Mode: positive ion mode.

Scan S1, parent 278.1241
strong (>30%): 278.1239 [C11H20NO7+ precursor]
medium (5-30%): 113.0234 [C5H5O3+ (loss of C6H15NO4)] 129.0184 [C5H5O4+ (loss of C6H15NO3)] 155.0340 173.0447 [C7H9O5+ (loss of C4H11NO2)] 201.0396 [C8H9O6+ (loss of C3H11NO)] 219.0503 [C8H11O7+ (loss of C3H9N)]
weak (<5%): 104.1072 [C5H14NO+ (loss of C6H6O6)] 157.0499 [C7H9O4+ (loss of C4H11NO3)] 183.0292 [C8H7O5+ (loss of C3H13NO2)]
[M]+ of C11H20NO7; best candidate, uncertain: C[N+](C)(C)CCOC(=O)CC(O)(CC(=O)O)C(=O)O. Likely class: Carboxylic acids and derivatives. tR 0.5 min.
Possible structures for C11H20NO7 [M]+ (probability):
- 0.59 C[N+](C)(C)CCOC(=O)CC(O)(CC(=O)O)C(=O)O
- 0.12 C[N+](C)(C)CCOC(=O)C(O)(CC(=O)O)CC(=O)O
- 0.06 C[N+](C)(C)CCOC(=O)CC(C(=O)O)C(O)C(=O)O
- 0.23 something else

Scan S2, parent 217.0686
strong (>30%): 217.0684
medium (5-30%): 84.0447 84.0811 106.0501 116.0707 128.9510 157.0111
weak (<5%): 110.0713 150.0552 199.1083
By mass alone: 110.0713 C5H8N3+, 106.0501 C3H8NO3+, 84.0447 C4H6NO+. Often a marker: 110.0713 (histidine immonium), 84.0447 (glutamate or glutamine fragment); isomers are possible. No formula scored well. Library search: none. tR 0.5 min.

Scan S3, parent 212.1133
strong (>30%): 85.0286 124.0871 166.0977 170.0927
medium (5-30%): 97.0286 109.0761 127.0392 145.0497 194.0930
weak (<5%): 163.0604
By mass alone: 170.0927 C7H12N3O2+, 166.0977 C8H12N3O+, 124.0871 C6H10N3+, 109.0761 C6H9N2+. No formula scored well. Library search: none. tR 0.5 min.

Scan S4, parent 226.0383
strong (>30%): 126.0221 [C2H8NO3S+ (loss of C4H4O3)] 126.0551 [C6H8NO2+ (loss of H4O4S)] 190.0171 [C6H8NO4S+ (loss of 2 H2O)] 208.0277 [C6H10NO5S+ (loss of H2O)]
medium (5-30%): 98.0602 [C5H8NO+ (loss of CH4O5S)] 101.0234 [C4H5O3+ from *C(=O)CCC(=O)O] 108.0115 [C2H6NO2S+ (loss of C4H6O4)]
weak (<5%): 166.0082 208.0604 226.0387 [C6H12NO6S+ precursor]
[M+H]+ of C6H11NO6S, probably succinoyltaurine, O=C(O)CCC(=O)NCCS(=O)(=O)O. tR 0.6 min.
Possible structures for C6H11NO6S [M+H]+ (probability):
- 0.78 succinoyltaurine, O=C(O)CCC(=O)NCCS(=O)(=O)O
- 0.22 something else

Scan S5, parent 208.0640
strong (>30%): 114.0552 [C5H8NO2+ (loss of C2H6O2S)] 133.0320 [C5H9O2S+ from *C(CCSC)C(=O)O] 162.0585 [C6H12NO2S+ (loss of CH2O2)]
medium (5-30%): 79.0215 [C2H7OS+ (loss of C5H7NO3)] 88.0395 [C3H6NO2+ (loss of C4H8O2S)] 162.0946 208.0638 [C7H14NO4S+ precursor]
weak (<5%): 87.0265 [C4H7S+ (loss of C3H7NO4)] 144.0657 [C6H10NO3+ (loss of CH4OS)] 163.0062 [C5H7O4S+ (loss of C2H7N)]
[M+H]+ of C7H13NO4S, probably 2-(carboxymethylamino)-4-methylsulfanylbutanoic acid, CSCCC(NCC(=O)O)C(=O)O. Likely class: Carboxylic acids and derivatives. tR 0.6 min.
Possible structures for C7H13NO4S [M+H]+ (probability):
- 0.74 2-(carboxymethylamino)-4-methylsulfanylbutanoic acid, CSCCC(NCC(=O)O)C(=O)O
- 0.26 something else

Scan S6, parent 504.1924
strong (>30%): 84.0810 86.0966 129.1024 130.0862 136.0759 147.1132 165.0548 [C9H9O3+] 175.1190 182.0817 [C9H12NO3+] 260.1977
The ion is C18H34NO15+. This scan alone may not settle the call. tR 0.6 min.

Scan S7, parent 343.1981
strong (>30%): 147.0766 [C5H11N2O3+ (loss of C10H16N2O2)] 244.1295 [C10H18N3O4+ (loss of C5H9NO)] 326.1714 [C15H24N3O5+ (loss of NH3)] 343.1982 [C15H27N4O5+ precursor]
medium (5-30%): 100.0758 [C5H10NO+] 130.0500 [C5H8NO3+] 197.1286 [C10H17N2O2+ (loss of C5H10N2O3)] 227.1029 [C10H15N2O4+ (loss of C5H12N2O)] 309.1448
weak (<5%): 152.1073
Tentatively Val-Pro-Gln, CC(C)C(N)C(=O)N1CCCC1C(=O)NC(CCC(N)=O)C(=O)O or a related isomer (C15H26N4O5, [M+H]+). tR 0.6 min.
Possible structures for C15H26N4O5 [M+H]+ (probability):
- 0.56 Val-Pro-Gln, CC(C)C(N)C(=O)N1CCCC1C(=O)NC(CCC(N)=O)C(=O)O
- 0.44 something else

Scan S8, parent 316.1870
strong (>30%): 217.1186 [C9H17N2O4+ (loss of C5H9NO)] 299.1604 [C14H23N2O5+ (loss of NH3)] 316.1869 [C14H26N3O5+ precursor]
medium (5-30%): 100.0758 [C5H10NO+] 197.1286 [C10H17N2O2+ (loss of C4H9NO3)]
weak (<5%): 116.0707 152.1072 199.1078 [C9H15N2O3+ (loss of C5H11NO2)] 237.1600 255.1340
Tentatively Val-Pro-Thr, CC(C)C(N)C(=O)N1CCCC1C(=O)NC(C(=O)O)C(C)O or a related isomer (C14H25N3O5, [M+H]+). Likely class: Carboxylic acids and derivatives. tR 0.7 min.

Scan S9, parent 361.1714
strong (>30%): 86.0967 [C5H12N+] 133.0609 [C4H9N2O3+] 201.1236 [C9H17N2O3+ (loss of C5H8N2O4)]
medium (5-30%): 84.0810 [C5H10N+] 87.0556 [C3H7N2O+] 141.1020 [C7H13N2O+] 147.0763 [C5H11N2O3+] 156.1020 [C8H14NO2+] 183.1134 [C9H15N2O2+ (loss of C5H10N2O5)] 229.1191 [C10H17N2O4+ (loss of C4H8N2O3)]
Ion C14H25N4O7+, likely [M+H]+ of C14H24N4O7; structure open. Likely class: Polypeptides. tR 0.7 min.
Possible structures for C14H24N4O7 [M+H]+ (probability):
- 0.15 Asp-Leu-Asn, CC(C)CC(NC(=O)C(N)CC(=O)O)C(=O)NC(CC(N)=O)C(=O)O
- 0.85 something else

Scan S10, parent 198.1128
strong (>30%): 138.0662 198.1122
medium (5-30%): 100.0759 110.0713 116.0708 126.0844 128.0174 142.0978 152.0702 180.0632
The ion is C10H16NO3+. This scan alone may not settle the call. tR 0.7 min.

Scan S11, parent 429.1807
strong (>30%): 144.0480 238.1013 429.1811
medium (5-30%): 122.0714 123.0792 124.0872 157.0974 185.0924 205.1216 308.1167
Ranked ion formulas (unconfirmed): C18H29N4O6S+ (100% of fragment height). If right, neutral C18H28N4O6S, [M+H]+. Under C18H29N4O6S+: fragments: 308.1167 C12H22NO6S+, 238.1013 C11H16N3OS+, 185.0924 C8H13N2O3+, 157.0974 C7H13N2O2+, 144.0480 C6H10NOS+, 124.0872 C6H10N3+, 122.0714 C6H8N3+. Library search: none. tR 0.7 min.

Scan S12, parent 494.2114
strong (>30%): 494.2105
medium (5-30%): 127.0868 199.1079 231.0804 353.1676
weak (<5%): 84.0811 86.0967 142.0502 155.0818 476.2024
Mass differences fit H2O to 476.2024. Ranked ion formulas (unconfirmed): C27H32N3O4S+ (96% of fragment height); C23H32N3O9+ (92% of fragment height). If right, neutral C27H31N3O4S, [M+H]+. Under C27H32N3O4S+: fragment formulas: 476.2024 C27H30N3O3S+, 353.1676 C21H25N2OS+, 199.1079 C9H15N2O3+, 155.0818 C7H11N2O2+, 142.0502 C6H8NO3+, 127.0868 C6H11N2O+, 86.0967 C5H12N+, 84.0811 C5H10N+. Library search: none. tR 0.7 min.

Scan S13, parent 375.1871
strong (>30%): 86.0966 [C5H12N+]
medium (5-30%): 84.0810 [C5H10N+] 129.1025 [C6H13N2O+] 130.0500 [C5H8NO3+] 131.1180 [C6H15N2O+] 147.0765 [C5H11N2O3+] 201.1236 [C9H17N2O3+ (loss of C6H10N2O4)] 225.1238 [C11H17N2O3+ (loss of C4H10N2O4)] 242.1502 [C11H20N3O3+ (loss of C4H7NO4)] 244.0933 [C9H14N3O5+ (loss of C6H13NO2)]
Tentatively Ile-Asp-Gln, CCC(C)C(N)C(=O)NC(CC(=O)O)C(=O)NC(CCC(N)=O)C(=O)O or a related isomer (C15H26N4O7, [M+H]+). tR 0.7 min.

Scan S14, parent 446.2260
strong (>30%): 86.0966 [C5H12N+] 116.0709 [C5H10NO2+] 119.0819 [C4H11N2O2+] 199.1079 [C9H15N2O3+] 215.1397 [C10H19N2O3+] 217.1186 [C9H17N2O4+] 230.1139 [C9H16N3O4+] 331.1621 [C13H23N4O6+ (loss of C5H9NO2)]
medium (5-30%): 84.0447 [C4H6NO+] 195.0765 [C9H11N2O3+]
Best ion formula, uncertain: C18H32N5O8+. tR 0.7 min.

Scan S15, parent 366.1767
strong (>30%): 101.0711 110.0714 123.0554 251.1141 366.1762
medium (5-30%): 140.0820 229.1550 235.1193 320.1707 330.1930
Mass differences fit CH2O2 to 320.1707. By mass alone: 140.0820 C6H10N3O+, 123.0554 C6H7N2O+, 110.0714 C5H8N3+, 101.0711 C4H9N2O+. Often a marker: 110.0714 (histidine immonium); isomers are possible. Ranked ion formulas (unconfirmed): C16H24N5O5+ (87% of fragment height). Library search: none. tR 0.7 min.

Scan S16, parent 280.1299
strong (>30%): 120.0809 [C8H10N+ (loss of C5H8N2O4)]
medium (5-30%): 133.0609 [C4H9N2O3+ (loss of C9H9NO)] 263.1030 [C13H15N2O4+ (loss of NH3)]
weak (<5%): 87.0555 123.0442 165.0547 [C9H9O3+ (loss of C4H9N3O)] 165.0666 186.0764 200.0377 234.0801
[M+H]+ of C13H17N3O4; probably Phe-Asn, NC(=O)CC(NC(=O)C(N)Cc1ccccc1)C(=O)O or a near isomer. Likely class: Carboxylic acids and derivatives. tR 0.7 min.
Possible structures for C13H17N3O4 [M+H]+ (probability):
- 0.71 Phe-Asn, NC(=O)CC(NC(=O)C(N)Cc1ccccc1)C(=O)O
- 0.29 something else

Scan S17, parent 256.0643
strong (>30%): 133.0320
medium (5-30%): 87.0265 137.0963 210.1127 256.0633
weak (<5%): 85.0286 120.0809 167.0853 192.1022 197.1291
Ranked ion formulas (unconfirmed): C11H14NO4S+ (82% of fragment height). If right, neutral C11H13NO4S, [M+H]+. Under C11H14NO4S+: fragments: 137.0963 C9H13O+, 133.0320 C5H9O2S+, 120.0809 C8H10N+, 87.0265 C4H7S+. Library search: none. tR 0.8 min.

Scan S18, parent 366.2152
strong (>30%): 110.0714 [C5H8N3+] 166.0616 [C7H8N3O2+] 229.1550 [C11H21N2O3+ (loss of C6H7N3O)] 235.1193 [C11H15N4O2+ (loss of C6H13NO2)] 251.1507 [C12H19N4O2+ (loss of C5H9NO2)] 330.1931 [C17H24N5O2+ (loss of 2 H2O)]
medium (5-30%): 234.1241 [C12H16N3O2+ (loss of C5H12N2O2)] 276.1811 [C14H22N5O+ (loss of C3H6O3)] 348.2037 [C17H26N5O3+ (loss of H2O)] 366.2157 [C17H28N5O4+ precursor]
Ion C17H28N5O4+, likely [M+H]+ of C17H27N5O4; structure open. tR 0.8 min.
Possible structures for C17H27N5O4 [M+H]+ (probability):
- 0.28 CC(C)CC(NC(=O)C1CCCN1C(=O)C(N)Cc1cnc[nH]1)C(=O)O
- 0.17 CCC(C)C(NC(=O)C1CCCN1C(=O)C(N)Cc1cnc[nH]1)C(=O)O
- 0.55 something else

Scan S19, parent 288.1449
strong (>30%): 85.0286 [C4H5O2+] 109.0286 [C6H5O2+ (loss of C7H17NO4)] 288.1447 [C13H22NO6+ precursor]
medium (5-30%): 84.0810 [C5H10N+] 114.0915 [C6H12NO+ (loss of C7H10O5)] 127.0391 [C6H7O3+ (loss of C7H15NO3)] 129.1024 130.0864 [C6H12NO2+ (loss of C7H10O4)] 147.1130 229.0710 [C10H13O6+ (loss of C3H9N)]
The ion is C13H22NO6+. Likely class: Fatty Acyls. tR 0.8 min.

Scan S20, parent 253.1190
strong (>30%): 120.0810 [C8H10N+ (loss of C4H7NO4)] 182.0815 [C9H12NO3+ (loss of C3H5NO)]
medium (5-30%): 136.0759 [C8H10NO+ (loss of C4H7NO3)] 161.0712 [C9H9N2O+ (loss of C3H8O3)] 165.0549 [C9H9O3+ (loss of C3H8N2O)] 172.0396 [C10H6NO2+ (loss of C2H11NO2)] 193.0974 [C10H13N2O2+ (loss of C2H4O2)] 207.0770 [C10H11N2O3+ (loss of C2H6O)] 236.1035 253.1186 [C12H17N2O4+ precursor]
Tentatively H-Phe-Ser-OH, NC(Cc1ccccc1)C(=O)NC(CO)C(=O)O or a related isomer (C12H16N2O4, [M+H]+). Likely class: Carboxylic acids and derivatives. tR 0.8 min.
Possible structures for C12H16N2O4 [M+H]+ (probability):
- 0.40 H-Phe-Ser-OH, NC(Cc1ccccc1)C(=O)NC(CO)C(=O)O
- 0.07 CC(N)C(=O)NC(Cc1ccc(O)cc1)C(=O)O
- 0.53 something else

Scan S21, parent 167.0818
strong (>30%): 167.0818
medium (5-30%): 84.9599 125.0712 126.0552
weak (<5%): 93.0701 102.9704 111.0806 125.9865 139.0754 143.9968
Best ion formula, uncertain: C8H11N2O2+. This scan alone may not settle the call. tR 0.8 min.

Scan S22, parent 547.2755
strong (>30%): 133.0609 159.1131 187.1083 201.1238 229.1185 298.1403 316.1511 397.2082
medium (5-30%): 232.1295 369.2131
By mass alone: 159.1131 C7H15N2O2+. No formula scored well. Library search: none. tR 0.8 min.

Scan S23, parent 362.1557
strong (>30%): 84.0446 [C4H6NO+] 86.0966 [C5H12N+] 102.0551 [C4H8NO2+] 118.0864 [C5H12NO2+] 181.0610 [C8H9N2O3+ (loss of C6H15NO5)] 199.0717 [C8H11N2O4+ (loss of C6H13NO4)] 201.1236 [C9H17N2O3+ (loss of C5H7NO5)] 217.0822 [C8H13N2O5+ (loss of C6H11NO3)] 245.0771 [C9H13N2O6+ (loss of C5H11NO2)]
medium (5-30%): 227.0664 [C9H11N2O5+ (loss of C5H13NO3)]
Tentatively Asp-Glu-Val, CC(C)C(NC(=O)C(CCC(=O)O)NC(=O)C(N)CC(=O)O)C(=O)O or a related isomer (C14H23N3O8, [M+H]+). tR 0.8 min.
Possible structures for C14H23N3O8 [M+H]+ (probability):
- 0.62 Asp-Glu-Val, CC(C)C(NC(=O)C(CCC(=O)O)NC(=O)C(N)CC(=O)O)C(=O)O
- 0.07 Glu-Asp-Val, CC(C)C(NC(=O)C(CC(=O)O)NC(=O)C(N)CCC(=O)O)C(=O)O
- 0.31 something else

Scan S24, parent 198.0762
strong (>30%): 198.0764 [C9H12NO4+ precursor]
medium (5-30%): 114.0552 [C5H8NO2+ from *N1CCCC1C(=O)O] 124.0759 [C7H10NO+ (loss of C2H2O3)] 152.0708 [C8H10NO2+ (loss of CH2O2)] 170.0814 [C8H12NO3+ (loss of CO)]
weak (<5%): 100.0507 116.0708 [C5H10NO2+ from *N1CCCC1C(=O)O] 138.0552 [C7H8NO2+ (loss of C2H4O2)] 142.0504 [C6H8NO3+ from *C(=O)N1CCCC1C(=O)O] 180.0656 [C9H10NO3+ (loss of H2O)]
[M+H-H2O]+ of C9H13NO5, probably Succinyl-L-proline, O=C(O)CCC(=O)N1CCCC1C(=O)O. tR 0.8 min.
Possible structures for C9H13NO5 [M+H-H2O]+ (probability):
- 0.78 Succinyl-L-proline, O=C(O)CCC(=O)N1CCCC1C(=O)O
- 0.22 something else

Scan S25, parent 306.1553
strong (>30%): 183.0290 229.0710 [C10H13O6+ (loss of C3H11NO)] 306.1551 [C13H24NO7+ precursor]
medium (5-30%): 111.0442 [C6H7O2+ (loss of C7H17NO5)] 139.0027 155.0340 [C7H7O4+ (loss of C6H17NO3)] 157.0134 [C6H5O5+ (loss of C7H19NO2)] 157.0497 [C7H9O4+ (loss of C6H15NO3)] 185.0447 201.0759 [C9H13O5+ (loss of C4H11NO2)]
Best ion formula, uncertain: C13H24NO7+. tR 0.8 min.

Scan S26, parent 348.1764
strong (>30%): 86.0966 [C5H12N+] 118.0865 [C5H12NO2+] 140.0707 [C7H10NO2+] 173.1285 [C8H17N2O2+ (loss of C6H9NO5)] 187.1443 [C9H19N2O2+ (loss of C5H7NO5)] 203.1028 [C8H15N2O4+ (loss of C6H11NO3)] 215.1398 [C10H19N2O3+ (loss of C4H7NO4)] 229.1192 [C10H17N2O4+ (loss of C4H9NO3)] 231.0979 [C9H15N2O5+ (loss of C5H11NO2)]
medium (5-30%): 217.0823 [C8H13N2O5+ (loss of C6H13NO2)]
Ion C14H26N3O7+, likely [M+H]+ of C14H25N3O7; structure open. tR 0.8 min.
Possible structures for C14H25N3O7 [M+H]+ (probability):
- 0.16 Thr-Glu-Val, CC(C)C(NC(=O)C(CCC(=O)O)NC(=O)C(N)C(C)O)C(=O)O
- 0.03 Ile-Asp-Thr, CCC(C)C(N)C(=O)NC(CC(=O)O)C(=O)NC(C(=O)O)C(C)O
- 0.81 something else

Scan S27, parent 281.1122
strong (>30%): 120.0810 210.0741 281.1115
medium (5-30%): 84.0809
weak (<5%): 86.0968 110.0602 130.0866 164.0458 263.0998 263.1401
By mass alone: 120.0810 C8H10N+, 84.0809 C5H10N+. Often a marker: 120.0810 (phenylalanine immonium); isomers are possible. No formula scored well. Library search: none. tR 0.9 min.

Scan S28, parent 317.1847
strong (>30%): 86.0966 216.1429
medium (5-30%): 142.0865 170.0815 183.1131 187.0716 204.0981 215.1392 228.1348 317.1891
By mass alone: 170.0815 C8H12NO3+, 142.0865 C7H12NO2+, 86.0966 C5H12N+. Often a marker: 86.0966 (leucine or isoleucine immonium); isomers are possible. No formula scored well. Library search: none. tR 0.9 min.

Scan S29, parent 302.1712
strong (>30%): 86.0967 [C5H12N+] 157.0975 [C7H13N2O2+ (loss of C6H11NO3)] 185.0925 [C8H13N2O3+ (loss of C5H11NO2)] 215.1395 [C10H19N2O3+ (loss of C3H5NO2)] 302.1721 [C13H24N3O5+ precursor]
medium (5-30%): 116.0707 [C5H10NO2+ (loss of C8H14N2O3)] 129.1023 [C6H13N2O+ (loss of C7H11NO4)] 133.0317 170.0815 [C8H12NO3+ (loss of C5H12N2O2)] 217.0818 [C8H13N2O5+ (loss of C5H11N)]
Tentatively Ser-Pro-Val, CC(C)C(NC(=O)C1CCCN1C(=O)C(N)CO)C(=O)O or a related isomer (C13H23N3O5, [M+H]+). Likely class: Carboxylic acids and derivatives. tR 0.9 min.
Possible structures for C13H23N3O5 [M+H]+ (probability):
- 0.67 Ser-Pro-Val, CC(C)C(NC(=O)C1CCCN1C(=O)C(N)CO)C(=O)O
- 0.33 something else

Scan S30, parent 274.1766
strong (>30%): 86.0967 [C5H12N+ (loss of C7H12N2O4)] 157.1339 [C8H17N2O+ (loss of C4H7NO3)]
medium (5-30%): 185.1288 [C9H17N2O2+ (loss of C3H7NO2)]
weak (<5%): 114.0914 161.0923 203.1396
Ion C12H24N3O4+, likely [M+H]+ of C12H23N3O4; structure open. Likely class: Polypeptides. tR 0.9 min.
Possible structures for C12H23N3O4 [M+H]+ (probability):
- 0.13 Ile-Ala-Ala, CCC(C)C(N)C(=O)NC(C)C(=O)NC(C)C(=O)O
- 0.07 Leu-Ala-Ala, CC(C)CC(N)C(=O)NC(C)C(=O)NC(C)C(=O)O
- 0.05 Ala-Ile-Ala, CCC(C)C(NC(=O)C(C)N)C(=O)NC(C)C(=O)O
- 0.03 Ala-Leu-Ala, CC(C)CC(NC(=O)C(C)N)C(=O)NC(C)C(=O)O
- 0.72 something else

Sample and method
Source: Mus musculus
Instrument: Q Exactive
Material: feces
Dataset: IHCair BSH mouse fecal QE
